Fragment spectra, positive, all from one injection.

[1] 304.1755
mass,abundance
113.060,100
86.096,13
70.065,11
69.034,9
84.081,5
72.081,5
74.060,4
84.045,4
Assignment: Main product ions: 113.060 C6H9O2+, 69.034 C4H5O+. Likely C=C(C)C(=O)OCCOCCOCCOC(=O)C(=C)C (C14H22O6, [M+NH4]+). Elutes at 1.1 min.
Chance of each structure for C14H22O6 [M+NH4]+: C=C(C)C(=O)OCCOCCOCCOC(=O)C(=C)C: 73%; other: 27%

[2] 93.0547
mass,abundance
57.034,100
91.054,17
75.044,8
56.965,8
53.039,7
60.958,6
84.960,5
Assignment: Precursor loses 2 H2O to 57.034. Fragment formulas: 75.044 C3H7O2+, 57.034 C3H5O+. Tentatively Glycerol, OCC(O)CO (C3H8O3, [M+H]+). Likely class: Organooxygen compounds. Elutes at 1.1 min.
Chance of each structure for C3H8O3 [M+H]+: Glycerol, OCC(O)CO: 57%; other: 43%

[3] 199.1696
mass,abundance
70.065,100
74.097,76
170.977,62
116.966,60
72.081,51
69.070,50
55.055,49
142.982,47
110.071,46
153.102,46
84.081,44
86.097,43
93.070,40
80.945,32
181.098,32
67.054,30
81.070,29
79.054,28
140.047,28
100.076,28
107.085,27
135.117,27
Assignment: By mass alone: 81.070 C6H9+, 69.070 C5H9+, 67.054 C5H7+, 55.055 C4H7+. Elutes at 1.1 min.

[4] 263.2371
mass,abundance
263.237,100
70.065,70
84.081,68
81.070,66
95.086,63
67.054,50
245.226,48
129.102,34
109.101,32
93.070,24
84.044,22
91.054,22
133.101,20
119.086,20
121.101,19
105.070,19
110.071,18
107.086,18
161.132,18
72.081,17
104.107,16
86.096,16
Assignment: Precursor loses H2O to 245.226. By mass alone: 109.101 C8H13+, 95.086 C7H11+, 93.070 C7H9+, 81.070 C6H9+, 67.054 C5H7+. Elutes at 1.1 min.

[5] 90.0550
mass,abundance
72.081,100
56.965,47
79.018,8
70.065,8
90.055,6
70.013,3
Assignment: Composition C3H8NO2+; not identified further. Some main peaks are unassigned, so the spectrum may be mixed. Elutes at 1.1 min.

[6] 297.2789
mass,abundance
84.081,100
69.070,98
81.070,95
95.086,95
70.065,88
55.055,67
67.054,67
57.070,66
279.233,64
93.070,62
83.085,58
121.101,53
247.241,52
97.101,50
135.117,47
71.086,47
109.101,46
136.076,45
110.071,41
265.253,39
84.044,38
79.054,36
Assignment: Precursor loses CH4O to 265.253. By mass alone: 95.086 C7H11+, 84.081 C5H10N+, 81.070 C6H9+, 70.065 C4H8N+, 69.070 C5H9+. Often a marker: 84.081 (lysine or pipecolate immonium), 70.065 (proline immonium); isomers are possible. Elutes at 1.1 min.

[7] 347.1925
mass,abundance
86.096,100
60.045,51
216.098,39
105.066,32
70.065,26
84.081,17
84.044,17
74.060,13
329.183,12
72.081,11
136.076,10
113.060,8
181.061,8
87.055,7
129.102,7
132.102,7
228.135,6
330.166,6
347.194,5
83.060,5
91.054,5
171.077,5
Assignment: Precursor loses H2O to 329.183. Assigned ions: 216.098 C8H14N3O4+, 105.066 C3H9N2O2+, 86.096 C5H12N+, 84.081 C5H10N+, 70.065 C4H8N+, 60.045 C2H6NO+. [M+H]+ of C14H26N4O6; a weak lead is Ser-Gln-Ile, CCC(C)C(NC(=O)C(CCC(N)=O)NC(=O)C(N)CO)C(=O)O or something close to it. Likely class: Carboxylic acids and derivatives. Elutes at 1.1 min.
Chance of each structure for C14H26N4O6 [M+H]+: Ser-Gln-Ile, CCC(C)C(NC(=O)C(CCC(N)=O)NC(=O)C(N)CO)C(=O)O: 13%; Ser-Gln-Leu, CC(C)CC(NC(=O)C(CCC(N)=O)NC(=O)C(N)CO)C(=O)O: 10%; other: 77%

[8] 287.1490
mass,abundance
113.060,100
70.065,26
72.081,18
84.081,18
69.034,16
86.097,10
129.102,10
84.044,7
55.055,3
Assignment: By mass alone: 113.060 C6H9O2+, 84.081 C5H10N+, 72.081 C4H10N+, 70.065 C4H8N+, 69.034 C4H5O+. Often a marker: 84.081 (lysine or pipecolate immonium), 70.065 (proline immonium); isomers are possible. Elutes at 1.1 min.

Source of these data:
Source: Mus musculus
MS platform: Q Exactive
Preparation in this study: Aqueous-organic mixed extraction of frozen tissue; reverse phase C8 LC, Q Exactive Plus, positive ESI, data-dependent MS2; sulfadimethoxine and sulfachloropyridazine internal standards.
Sample: treatment: Trypanosoma cruzi infection; method: reverse phase C8, positive ESI, Q Exactive Plus, ddMS2; setting: 5 cm from anus; health: Chagas disease; time: 89 days post infection; material: large intestine tissue
Title: Mice GIMap Large-Intestine Positive
